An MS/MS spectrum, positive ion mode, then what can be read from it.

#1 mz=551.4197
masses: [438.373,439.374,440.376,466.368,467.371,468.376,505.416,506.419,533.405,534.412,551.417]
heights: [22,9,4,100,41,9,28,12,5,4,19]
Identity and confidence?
Precursor loses CH2O2 to 505.416. Candidate ion formulas, none certain: C35H55N2O3+ (score 0.62, explains 93%). Top candidate: [M+H]+ of C35H54N2O3. If C35H55N2O3+: fragments: 533.405 C35H53N2O2+, 505.416 C34H53N2O+, 466.368 C31H48NO2+, 438.373 C30H48NO+. RT 484 s.

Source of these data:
Source given for the study: Homo sapiens
Acquired on: maXis
Project: Mattress Dust
